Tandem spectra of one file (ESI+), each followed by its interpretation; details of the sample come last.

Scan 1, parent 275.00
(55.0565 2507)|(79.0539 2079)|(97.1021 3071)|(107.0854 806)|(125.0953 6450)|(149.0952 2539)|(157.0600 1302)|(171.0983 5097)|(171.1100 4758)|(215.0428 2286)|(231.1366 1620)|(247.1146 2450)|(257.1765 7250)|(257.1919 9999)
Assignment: No confident match or formula. tR 694 s.

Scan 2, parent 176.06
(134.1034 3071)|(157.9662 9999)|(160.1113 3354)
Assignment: Reads as inorganic or metal-containing ion. This scan alone may not settle the call. Confidence 0.78. tR 694 s.

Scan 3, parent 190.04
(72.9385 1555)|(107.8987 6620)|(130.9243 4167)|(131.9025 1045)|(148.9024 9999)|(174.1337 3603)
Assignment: Reads as inorganic or metal-containing ion. This scan alone may not settle the call. Confidence 0.78. tR 695 s.

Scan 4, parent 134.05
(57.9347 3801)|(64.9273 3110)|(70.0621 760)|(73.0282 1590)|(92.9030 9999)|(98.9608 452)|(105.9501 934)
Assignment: Reads as inorganic or metal-containing ion. Confidence 0.80. tR 695 s.

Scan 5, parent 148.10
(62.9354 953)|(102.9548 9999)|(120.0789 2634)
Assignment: Reads as inorganic or metal-containing ion. This scan alone may not settle the call. Confidence 0.78. tR 695 s.

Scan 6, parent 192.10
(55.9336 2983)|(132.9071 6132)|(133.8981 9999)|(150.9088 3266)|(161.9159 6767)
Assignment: Reads as inorganic or metal-containing ion. This scan alone may not settle the call. Confidence 0.78. tR 695 s.

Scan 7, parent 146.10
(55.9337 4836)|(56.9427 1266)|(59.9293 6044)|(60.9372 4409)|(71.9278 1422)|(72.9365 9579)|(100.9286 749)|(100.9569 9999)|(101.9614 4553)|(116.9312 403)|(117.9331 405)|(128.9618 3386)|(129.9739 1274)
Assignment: Reads as inorganic or metal-containing ion. Confidence 0.80. tR 695 s.

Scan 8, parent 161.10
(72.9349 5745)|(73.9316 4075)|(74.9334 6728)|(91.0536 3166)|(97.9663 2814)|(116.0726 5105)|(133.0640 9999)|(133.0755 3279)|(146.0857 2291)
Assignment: Reads as inorganic or metal-containing ion. This scan alone may not settle the call. Confidence 0.78. tR 695 s.

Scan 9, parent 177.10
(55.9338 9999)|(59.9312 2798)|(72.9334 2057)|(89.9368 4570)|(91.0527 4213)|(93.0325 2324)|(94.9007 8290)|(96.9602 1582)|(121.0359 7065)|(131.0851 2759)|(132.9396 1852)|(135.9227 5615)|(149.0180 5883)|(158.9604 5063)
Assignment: Reads as inorganic or metal-containing ion. This scan alone may not settle the call. Confidence 0.78. tR 696 s.

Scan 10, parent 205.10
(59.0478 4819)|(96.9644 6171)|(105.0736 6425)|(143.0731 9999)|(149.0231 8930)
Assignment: Reads as inorganic or metal-containing ion. This scan alone may not settle the call. Confidence 0.78. tR 696 s.

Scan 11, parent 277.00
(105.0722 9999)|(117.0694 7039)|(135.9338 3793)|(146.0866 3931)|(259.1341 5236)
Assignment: Reads as inorganic or metal-containing ion. This scan alone may not settle the call. Confidence 0.78. tR 696 s.

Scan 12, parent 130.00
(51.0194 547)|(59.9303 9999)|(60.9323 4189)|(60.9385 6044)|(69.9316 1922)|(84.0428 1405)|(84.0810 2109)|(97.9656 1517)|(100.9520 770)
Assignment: Reads as inorganic or metal-containing ion. Confidence 0.80. tR 696 s.

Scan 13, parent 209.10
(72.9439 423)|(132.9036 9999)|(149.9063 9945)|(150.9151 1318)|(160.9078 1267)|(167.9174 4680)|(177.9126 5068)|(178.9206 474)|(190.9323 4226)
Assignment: Reads as inorganic or metal-containing ion. Confidence 0.80. tR 696 s.

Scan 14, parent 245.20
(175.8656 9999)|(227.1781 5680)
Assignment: Reads as inorganic or metal-containing ion. This scan alone may not settle the call. Confidence 0.78. tR 696 s.

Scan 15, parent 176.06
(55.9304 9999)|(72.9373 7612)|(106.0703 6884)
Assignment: Reads as inorganic or metal-containing ion. This scan alone may not settle the call. Confidence 0.78. tR 697 s.

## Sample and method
Species: Mus musculus
Instrument: ABI Sciex 5600 TripleTOF
Material: serum
Treatment: none (chow diet)
Genotype: Ahr heterozygous (Ahr+/-)
Run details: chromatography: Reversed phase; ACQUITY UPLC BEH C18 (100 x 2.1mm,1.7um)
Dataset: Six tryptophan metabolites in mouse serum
